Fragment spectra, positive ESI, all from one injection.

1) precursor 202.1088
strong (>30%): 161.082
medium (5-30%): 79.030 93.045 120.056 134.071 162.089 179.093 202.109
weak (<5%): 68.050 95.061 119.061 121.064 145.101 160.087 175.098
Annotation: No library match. No formula scored well. Fragments with one fitting formula: 134.071 C7H8N3+, 120.056 C6H6N3+, 93.045 C5H5N2+, 79.030 C4H3N2+. RT 577 s.

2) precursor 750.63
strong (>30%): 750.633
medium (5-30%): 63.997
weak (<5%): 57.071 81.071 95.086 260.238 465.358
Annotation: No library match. No formula scored well. Fragments with one fitting formula: 95.086 C7H11+, 81.071 C6H9+, 57.071 C4H9+. RT 577 s.

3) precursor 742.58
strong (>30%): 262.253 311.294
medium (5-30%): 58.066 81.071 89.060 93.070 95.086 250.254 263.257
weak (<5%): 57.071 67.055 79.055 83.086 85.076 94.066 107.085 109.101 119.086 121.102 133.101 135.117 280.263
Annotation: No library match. No formula scored well. Fragments with one fitting formula: 95.086 C7H11+, 93.070 C7H9+, 89.060 C4H9O2+, 81.071 C6H9+, 58.066 C3H8N+. RT 577 s.

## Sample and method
Species: Euphorbiaceae
MS platform: Q-Exactive Plus
Preparation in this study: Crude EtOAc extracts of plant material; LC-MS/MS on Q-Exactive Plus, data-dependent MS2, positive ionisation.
Material: plant crude extract
Setting: New Caledonia
Method: Q-Exactive Plus, ddMS2, positive mode
Extract: ethyl acetate
Dataset: New Caledonian Euphorbiaceae part2
